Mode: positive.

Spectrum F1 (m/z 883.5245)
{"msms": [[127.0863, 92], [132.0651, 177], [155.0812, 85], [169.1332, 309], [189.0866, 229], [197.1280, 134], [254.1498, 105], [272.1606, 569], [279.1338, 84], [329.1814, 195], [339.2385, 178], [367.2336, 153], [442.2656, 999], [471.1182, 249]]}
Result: C40H71N10O12+; most likely C20H35N5O6 as [2M+H]+. No structure assigned. This ion alone may not settle the call. Observed at 3.0 min.
Fragment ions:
- 127.0863 C6H11N2O+
- 132.0651 C5H10NO3+
- 155.0812 C7H11N2O2+
- 169.1332 C9H17N2O+
- 189.0866 C7H13N2O4+
- 197.1280 C10H17N2O2+
- 254.1498 C12H20N3O3+
- 272.1606 C12H22N3O4+
- 279.1338 C14H19N2O4+

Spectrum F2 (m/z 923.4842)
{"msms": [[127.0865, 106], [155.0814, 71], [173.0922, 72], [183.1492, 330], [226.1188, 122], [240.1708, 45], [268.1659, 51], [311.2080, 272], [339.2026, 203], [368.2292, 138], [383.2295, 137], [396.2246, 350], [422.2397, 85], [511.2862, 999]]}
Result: By mass alone: 173.0922 C7H13N2O3+, 155.0814 C7H11N2O2+, 127.0865 C6H11N2O+. Observed at 3.0 min.

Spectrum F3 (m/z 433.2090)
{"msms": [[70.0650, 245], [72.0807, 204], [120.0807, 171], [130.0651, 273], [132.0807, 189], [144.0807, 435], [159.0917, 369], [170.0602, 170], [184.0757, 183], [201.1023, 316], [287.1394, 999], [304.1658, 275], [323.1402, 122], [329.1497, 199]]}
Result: C21H29N4O6+; most likely C21H28N4O6 as [M+H]+. No structure assigned. A better scan would help confirm this. Observed at 3.0 min.
Fragment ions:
- 70.0650 C4H8N+
- 72.0807 C4H10N+
- 120.0807 C8H10N+
- 130.0651 C9H8N+
- 132.0807 C9H10N+
- 144.0807 C10H10N+
- 159.0917 C10H11N2+
- 170.0602 C11H8NO+
- 184.0757 C12H10NO+
- 201.1023 C12H13N2O+
- 287.1394 C16H19N2O3+
- 304.1658 C16H22N3O3+
- 323.1402 C19H19N2O3+
- 329.1497 C18H21N2O4+
Ranked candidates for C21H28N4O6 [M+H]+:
- NC(Cc1ccccc1)C(=O)N1CC(O)CC1C(=O)NCC(=O)N1CCCC1C(=O)O (in silico) (0.18)
- something else (0.82)

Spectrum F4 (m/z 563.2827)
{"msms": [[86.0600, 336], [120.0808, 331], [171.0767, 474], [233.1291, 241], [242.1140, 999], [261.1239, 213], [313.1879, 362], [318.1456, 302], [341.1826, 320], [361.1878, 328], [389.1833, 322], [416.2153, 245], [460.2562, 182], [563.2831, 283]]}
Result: C26H39N6O8+; most likely C26H38N6O8 as [M+H]+. No structure assigned. Observed at 2.9 min.
Fragment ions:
- 86.0600 C4H8NO+
- 120.0808 C8H10N+
- 171.0767 C7H11N2O3+
- 233.1291 C13H17N2O2+
- 242.1140 C10H16N3O4+
- 261.1239 C14H17N2O3+
- 313.1879 C14H25N4O4+
- 318.1456 C16H20N3O4+
- 341.1826 C15H25N4O5+
- 361.1878 C18H25N4O4+
- 460.2562 C23H34N5O5+
- 563.2831 C26H39N6O8+ precursor
Ranked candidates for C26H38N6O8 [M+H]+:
- CC(NC(=O)CNC(=O)C1CC(O)CN1C(=O)C(N)Cc1ccccc1)C(=O)NC(C(=O)NCC(=O)O)C(C)C (in silico) (0.18)
- something else (0.82)

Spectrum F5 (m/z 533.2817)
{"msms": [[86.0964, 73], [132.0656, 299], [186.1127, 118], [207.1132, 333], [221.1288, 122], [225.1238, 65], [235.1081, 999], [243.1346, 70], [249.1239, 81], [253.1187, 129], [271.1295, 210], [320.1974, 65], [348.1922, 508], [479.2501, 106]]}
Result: Mass differences fit 3 H2O to 479.2501. By mass alone: 132.0656 C5H10NO3+, 86.0964 C5H12N+. Ranked ion formulas (unconfirmed): C23H41N4O10+ (score 0.28, explains 100%). Observed at 3.0 min.

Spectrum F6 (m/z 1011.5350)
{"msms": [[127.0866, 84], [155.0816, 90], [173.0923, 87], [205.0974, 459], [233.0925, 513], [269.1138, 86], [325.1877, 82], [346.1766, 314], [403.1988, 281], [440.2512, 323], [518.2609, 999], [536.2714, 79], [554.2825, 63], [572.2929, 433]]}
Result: By mass alone: 173.0923 C7H13N2O3+, 155.0816 C7H11N2O2+, 127.0866 C6H11N2O+. Observed at 2.9 min.

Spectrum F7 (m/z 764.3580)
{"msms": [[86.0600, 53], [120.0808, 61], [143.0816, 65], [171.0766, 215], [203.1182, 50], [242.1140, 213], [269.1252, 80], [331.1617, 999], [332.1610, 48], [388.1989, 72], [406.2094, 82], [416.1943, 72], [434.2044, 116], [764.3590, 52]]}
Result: By mass alone: 171.0766 C7H11N2O3+, 143.0816 C6H11N2O2+, 120.0808 C8H10N+, 86.0600 C4H8NO+. Observed at 3.0 min.

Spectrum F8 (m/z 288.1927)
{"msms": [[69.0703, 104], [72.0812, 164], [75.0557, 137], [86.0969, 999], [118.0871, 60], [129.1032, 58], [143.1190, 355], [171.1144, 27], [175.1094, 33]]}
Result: [M+H]+ of C13H25N3O4; a weak lead is Ile-Gly-Val, CCC(C)C(N)C(=O)NCC(=O)NC(C(=O)O)C(C)C or something close to it. Observed at 3.0 min.
Fragment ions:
- 69.0703 C5H9+
- 72.0812 C4H10N+
- 75.0557 C2H7N2O+
- 86.0969 C5H12N+
- 118.0871 C5H12NO2+
- 129.1032 C6H13N2O+
Ranked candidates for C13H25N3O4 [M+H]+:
- Ile-Gly-Val, CCC(C)C(N)C(=O)NCC(=O)NC(C(=O)O)C(C)C (0.56)
- Leu-Gly-Val, CC(C)CC(N)C(=O)NCC(=O)NC(C(=O)O)C(C)C (0.06)
- something else (0.38)

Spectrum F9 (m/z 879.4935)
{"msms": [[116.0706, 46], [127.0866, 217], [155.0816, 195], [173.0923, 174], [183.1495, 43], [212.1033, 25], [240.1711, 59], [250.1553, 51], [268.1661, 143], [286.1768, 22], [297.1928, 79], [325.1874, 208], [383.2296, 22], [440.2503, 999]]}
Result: C40H67N10O12+; most likely C20H33N5O6 as [2M+H]+. No structure assigned. This ion alone may not settle the call. Observed at 2.9 min.
Fragment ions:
- 116.0706 C5H10NO2+
- 127.0866 C6H11N2O+
- 155.0816 C7H11N2O2+
- 173.0923 C7H13N2O3+
- 183.1495 C10H19N2O+
- 240.1711 C12H22N3O2+
- 250.1553 C13H20N3O2+
- 268.1661 C13H22N3O3+
- 297.1928 C14H25N4O3+

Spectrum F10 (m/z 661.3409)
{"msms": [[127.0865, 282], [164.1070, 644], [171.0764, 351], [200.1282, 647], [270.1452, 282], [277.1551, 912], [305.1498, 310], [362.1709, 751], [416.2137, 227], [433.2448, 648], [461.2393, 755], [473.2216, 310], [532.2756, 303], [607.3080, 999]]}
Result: Mass differences fit 3 H2O to 607.3080. By mass alone: 171.0764 C7H11N2O3+, 164.1070 C10H14NO+, 127.0865 C6H11N2O+. Ranked ion formulas (unconfirmed): C28H49N6O12+ (score 0.27, explains 100%). Observed at 2.9 min.

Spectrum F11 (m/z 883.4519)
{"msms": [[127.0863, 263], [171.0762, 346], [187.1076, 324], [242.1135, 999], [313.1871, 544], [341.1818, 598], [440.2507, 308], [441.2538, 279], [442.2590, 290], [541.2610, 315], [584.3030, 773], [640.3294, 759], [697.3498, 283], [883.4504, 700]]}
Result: Ion formula probably C38H63N10O14+. Observed at 2.9 min.
Fragment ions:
- 127.0863 C6H11N2O+
- 171.0762 C7H11N2O3+
- 187.1076 C8H15N2O3+
- 242.1135 C10H16N3O4+
- 883.4504 C38H63N10O14+ precursor

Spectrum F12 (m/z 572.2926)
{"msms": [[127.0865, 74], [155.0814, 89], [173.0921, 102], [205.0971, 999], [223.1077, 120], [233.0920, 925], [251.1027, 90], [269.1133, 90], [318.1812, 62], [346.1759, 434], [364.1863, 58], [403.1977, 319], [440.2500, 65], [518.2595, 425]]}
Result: Ion formula probably C25H42N5O10+. The call may need more than this one scan. Observed at 2.9 min.
Fragment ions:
- 127.0865 C6H11N2O+
- 155.0814 C7H11N2O2+
- 173.0921 C7H13N2O3+
- 205.0971 C11H13N2O2+
- 223.1077 C11H15N2O3+
- 233.0920 C12H13N2O3+
- 251.1027 C12H15N2O4+
- 269.1133 C12H17N2O5+
- 318.1812 C17H24N3O3+
- 346.1759 C18H24N3O4+
- 364.1863 C18H26N3O5+
- 403.1977 C19H31O9+
- 440.2500 C20H34N5O6+
- 518.2595 C25H36N5O7+ (3 H2O lost)

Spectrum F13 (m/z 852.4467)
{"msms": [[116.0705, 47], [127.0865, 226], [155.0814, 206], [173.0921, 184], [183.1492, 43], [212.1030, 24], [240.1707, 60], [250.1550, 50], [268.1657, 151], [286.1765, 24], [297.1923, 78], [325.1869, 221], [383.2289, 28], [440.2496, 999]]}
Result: By mass alone: 173.0921 C7H13N2O3+, 155.0814 C7H11N2O2+, 127.0865 C6H11N2O+. Observed at 3.0 min.

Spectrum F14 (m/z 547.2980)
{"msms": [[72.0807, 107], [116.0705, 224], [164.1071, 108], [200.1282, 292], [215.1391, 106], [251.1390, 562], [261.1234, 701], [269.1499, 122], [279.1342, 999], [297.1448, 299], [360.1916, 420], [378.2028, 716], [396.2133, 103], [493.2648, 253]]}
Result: Mass differences fit 3 H2O to 493.2648. By mass alone: 164.1071 C10H14NO+, 116.0705 C5H10NO2+, 72.0807 C4H10N+. Ranked ion formulas (unconfirmed): C24H43N4O10+ (score 0.28, explains 93%). Observed at 3.1 min.

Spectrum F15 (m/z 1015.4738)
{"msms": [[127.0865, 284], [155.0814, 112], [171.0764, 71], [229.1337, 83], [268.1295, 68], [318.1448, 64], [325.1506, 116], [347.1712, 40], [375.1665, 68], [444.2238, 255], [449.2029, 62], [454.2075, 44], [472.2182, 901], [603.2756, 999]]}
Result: By mass alone: 171.0764 C7H11N2O3+, 155.0814 C7H11N2O2+, 127.0865 C6H11N2O+. Observed at 3.0 min.

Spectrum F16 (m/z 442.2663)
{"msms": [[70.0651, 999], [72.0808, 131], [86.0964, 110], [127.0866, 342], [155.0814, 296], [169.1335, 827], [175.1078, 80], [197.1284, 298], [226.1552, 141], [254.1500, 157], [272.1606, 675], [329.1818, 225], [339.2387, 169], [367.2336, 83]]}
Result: [M+H]+ of C20H35N5O6; a weak lead is CCC(C)C(N)C(=O)N1CCCC1C(=O)NCC(=O)NC(C(=O)NCC(=O)O)C(C)C or something close to it. Likely class: Polypeptides. Observed at 3.0 min.
Fragment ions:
- 70.0651 C4H8N+
- 72.0808 C4H10N+
- 86.0964 C5H12N+
- 127.0866 C6H11N2O+
- 155.0814 C7H11N2O2+
- 169.1335 C9H17N2O+
- 175.1078 C7H15N2O3+
- 197.1284 C10H17N2O2+
- 226.1552 C11H20N3O2+
- 254.1500 C12H20N3O3+
- 272.1606 C12H22N3O4+
- 329.1818 C14H25N4O5+
- 339.2387 C17H31N4O3+
- 367.2336 C18H31N4O4+ (C2H5NO2 lost)

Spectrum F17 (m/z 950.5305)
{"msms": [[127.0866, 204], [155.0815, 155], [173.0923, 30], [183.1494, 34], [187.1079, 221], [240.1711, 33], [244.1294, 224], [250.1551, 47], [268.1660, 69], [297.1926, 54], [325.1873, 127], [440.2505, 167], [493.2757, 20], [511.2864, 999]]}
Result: By mass alone: 155.0815 C7H11N2O2+, 127.0866 C6H11N2O+. Observed at 2.9 min.

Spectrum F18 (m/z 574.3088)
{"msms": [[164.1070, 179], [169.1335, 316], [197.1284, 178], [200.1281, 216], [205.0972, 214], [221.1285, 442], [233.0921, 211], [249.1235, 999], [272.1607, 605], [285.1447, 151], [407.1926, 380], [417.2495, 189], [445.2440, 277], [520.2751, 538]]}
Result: Mass differences fit 3 H2O to 520.2751. By mass alone: 169.1335 C9H17N2O+, 164.1070 C10H14NO+. Ranked ion formulas (unconfirmed): C25H44N5O10+ (score 0.37, explains 96%). Observed at 3.1 min.

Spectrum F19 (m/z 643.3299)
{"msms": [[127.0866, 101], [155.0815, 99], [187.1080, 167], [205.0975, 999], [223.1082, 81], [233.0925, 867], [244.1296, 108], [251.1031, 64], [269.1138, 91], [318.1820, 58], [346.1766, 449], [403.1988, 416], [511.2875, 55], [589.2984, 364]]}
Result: Mass differences fit 3 H2O to 589.2984. By mass alone: 155.0815 C7H11N2O2+, 127.0866 C6H11N2O+. Observed at 3.0 min.

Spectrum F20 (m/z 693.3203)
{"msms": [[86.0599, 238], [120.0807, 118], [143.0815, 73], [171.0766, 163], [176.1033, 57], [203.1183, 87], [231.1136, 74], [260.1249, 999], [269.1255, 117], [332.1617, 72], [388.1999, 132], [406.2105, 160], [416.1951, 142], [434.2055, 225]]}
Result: Ion formula probably C30H45N8O11+. Observed at 3.0 min.
Fragment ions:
- 86.0599 C4H8NO+
- 120.0807 C8H10N+
- 143.0815 C6H11N2O2+
- 171.0766 C7H11N2O3+
- 176.1033 C6H14N3O3+
- 203.1183 C12H15N2O+
- 231.1136 C13H15N2O2+
- 416.1951 C22H28N2O6+•

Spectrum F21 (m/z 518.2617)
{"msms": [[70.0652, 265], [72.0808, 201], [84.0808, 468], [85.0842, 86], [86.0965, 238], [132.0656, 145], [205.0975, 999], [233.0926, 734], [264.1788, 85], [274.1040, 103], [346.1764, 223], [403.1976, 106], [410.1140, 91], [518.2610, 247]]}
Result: Ion formula probably C25H36N5O7+. Observed at 3.0 min.
Fragment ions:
- 70.0652 C4H8N+
- 72.0808 C4H10N+
- 84.0808 C5H10N+
- 86.0965 C5H12N+
- 132.0656 C5H10NO3+
- 205.0975 C11H13N2O2+
- 233.0926 C12H13N2O3+
- 274.1040 C10H16N3O6+
- 346.1764 C18H24N3O4+
- 403.1976 C20H27N4O5+
- 518.2610 C25H36N5O7+ precursor

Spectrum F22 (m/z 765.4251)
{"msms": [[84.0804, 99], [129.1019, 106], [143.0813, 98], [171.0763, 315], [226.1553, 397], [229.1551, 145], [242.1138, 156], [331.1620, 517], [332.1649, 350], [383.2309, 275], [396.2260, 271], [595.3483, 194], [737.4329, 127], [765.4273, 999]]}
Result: By mass alone: 171.0763 C7H11N2O3+, 143.0813 C6H11N2O2+, 84.0804 C5H10N+. Observed at 3.0 min.

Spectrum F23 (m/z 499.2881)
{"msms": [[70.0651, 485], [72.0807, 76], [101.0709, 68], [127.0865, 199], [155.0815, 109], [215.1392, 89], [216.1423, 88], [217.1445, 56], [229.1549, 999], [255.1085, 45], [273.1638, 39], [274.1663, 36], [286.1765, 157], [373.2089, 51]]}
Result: C22H39N6O7+; most likely C22H38N6O7 as [M+H]+. No structure assigned. Observed at 3.1 min.
Fragment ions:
- 70.0651 C4H8N+
- 72.0807 C4H10N+
- 101.0709 C4H9N2O+
- 127.0865 C6H11N2O+
- 155.0815 C7H11N2O2+
- 215.1392 C10H19N2O3+
- 217.1445 C12H17N4+
- 229.1549 C11H21N2O3+
- 255.1085 C10H15N4O4+
- 286.1765 C13H24N3O4+
- 373.2089 C16H29N4O6+

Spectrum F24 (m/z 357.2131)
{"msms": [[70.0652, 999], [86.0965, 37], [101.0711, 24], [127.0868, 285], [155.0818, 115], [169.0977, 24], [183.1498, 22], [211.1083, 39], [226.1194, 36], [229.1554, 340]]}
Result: [M+H]+ of C16H28N4O5; a weak lead is CCC(C)C(NC(=O)C1CCCN1C(=O)CNC(=O)C(C)N)C(=O)O or something close to it. Observed at 3.0 min.
Fragment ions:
- 70.0652 C4H8N+
- 127.0868 C6H11N2O+
- 155.0818 C7H11N2O2+
- 229.1554 C11H21N2O3+
Ranked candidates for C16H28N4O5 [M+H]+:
- CCC(C)C(NC(=O)C1CCCN1C(=O)CNC(=O)C(C)N)C(=O)O (0.24)
- CC(C)CC(NC(=O)C1CCCN1C(=O)CNC(=O)C(C)N)C(=O)O (in silico) (0.03)
- something else (0.73)

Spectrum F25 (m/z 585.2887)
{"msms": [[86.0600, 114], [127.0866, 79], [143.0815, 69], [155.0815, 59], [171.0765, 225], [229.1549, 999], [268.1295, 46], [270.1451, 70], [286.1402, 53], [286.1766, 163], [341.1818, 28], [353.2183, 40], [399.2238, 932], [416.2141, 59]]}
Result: C25H41N6O10+; most likely C25H40N6O10 as [M+H]+. No structure assigned. Likely class: Carboxylic acids and derivatives. Observed at 3.1 min.
Fragment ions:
- 86.0600 C4H8NO+
- 127.0866 C6H11N2O+
- 143.0815 C6H11N2O2+
- 155.0815 C7H11N2O2+
- 171.0765 C7H11N2O3+
- 229.1549 C11H21N2O3+
- 268.1295 C12H18N3O4+
- 270.1451 C12H20N3O4+
- 286.1402 C12H20N3O5+
- 286.1766 C13H24N3O4+
- 416.2141 C17H30N5O7+

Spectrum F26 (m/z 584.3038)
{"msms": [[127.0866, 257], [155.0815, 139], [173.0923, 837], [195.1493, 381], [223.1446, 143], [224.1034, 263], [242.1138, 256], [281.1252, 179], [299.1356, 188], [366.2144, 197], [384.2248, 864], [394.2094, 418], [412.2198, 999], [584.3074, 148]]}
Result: By mass alone: 173.0923 C7H13N2O3+, 155.0815 C7H11N2O2+, 127.0866 C6H11N2O+. Observed at 3.0 min.

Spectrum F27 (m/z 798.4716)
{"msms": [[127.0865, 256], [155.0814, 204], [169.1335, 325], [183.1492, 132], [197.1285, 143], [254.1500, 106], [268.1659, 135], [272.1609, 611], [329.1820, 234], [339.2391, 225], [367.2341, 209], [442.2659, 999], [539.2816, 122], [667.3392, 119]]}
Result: By mass alone: 169.1335 C9H17N2O+, 155.0814 C7H11N2O2+, 127.0865 C6H11N2O+. Observed at 3.0 min.

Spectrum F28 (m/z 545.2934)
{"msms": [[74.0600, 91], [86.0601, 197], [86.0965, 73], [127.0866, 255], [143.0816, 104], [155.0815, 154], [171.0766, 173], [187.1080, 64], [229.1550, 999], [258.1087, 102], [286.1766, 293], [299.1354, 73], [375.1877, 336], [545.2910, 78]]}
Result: Ion formula probably C23H41N6O9+. This ion alone may not settle the call. Observed at 2.9 min.
Fragment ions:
- 74.0600 C3H8NO+
- 86.0601 C4H8NO+
- 86.0965 C5H12N+
- 127.0866 C6H11N2O+
- 143.0816 C6H11N2O2+
- 155.0815 C7H11N2O2+
- 171.0766 C7H11N2O3+
- 187.1080 C8H15N2O3+
- 229.1550 C11H21N2O3+
- 258.1087 C10H16N3O5+
- 286.1766 C13H24N3O4+
- 299.1354 C12H19N4O5+
- 375.1877 C15H27N4O7+
- 545.2910 C23H41N6O9+ precursor

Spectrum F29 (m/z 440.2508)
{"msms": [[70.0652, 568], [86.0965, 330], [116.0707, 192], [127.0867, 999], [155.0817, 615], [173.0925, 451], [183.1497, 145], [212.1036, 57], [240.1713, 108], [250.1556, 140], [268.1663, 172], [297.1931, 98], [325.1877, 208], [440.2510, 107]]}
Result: [M+H]+ of C20H33N5O6; a weak lead is CC(C)CC(NC(=O)C1CCCN1C(=O)CN)C(=O)NCC(=O)N1CCCC1C(=O)O or something close to it. Likely class: Polypeptides. Observed at 2.9 min.
Fragment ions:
- 70.0652 C4H8N+
- 86.0965 C5H12N+
- 116.0707 C5H10NO2+
- 127.0867 C6H11N2O+
- 155.0817 C7H11N2O2+
- 173.0925 C7H13N2O3+
- 183.1497 C10H19N2O+
- 212.1036 C9H14N3O3+
- 240.1713 C12H22N3O2+
- 250.1556 C13H20N3O2+
- 268.1663 C13H22N3O3+
- 297.1931 C14H25N4O3+
- 325.1877 C15H25N4O4+
- 440.2510 C20H34N5O6+ precursor
Ranked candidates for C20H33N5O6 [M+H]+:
- CC(C)CC(NC(=O)C1CCCN1C(=O)CN)C(=O)NCC(=O)N1CCCC1C(=O)O (0.34)
- CCC(C)C(NC(=O)C1CCCN1C(=O)CN)C(=O)NCC(=O)N1CCCC1C(=O)O (0.14)
- something else (0.52)

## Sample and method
Organism: Burkholderia
Acquired on: Orbitrap ID-X
Study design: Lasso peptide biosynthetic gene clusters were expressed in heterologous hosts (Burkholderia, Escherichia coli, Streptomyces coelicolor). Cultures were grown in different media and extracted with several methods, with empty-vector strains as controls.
Extract: butanol
Method: Orbitrap ID-X LC-MS/MS
Medium: 2S4G
Study: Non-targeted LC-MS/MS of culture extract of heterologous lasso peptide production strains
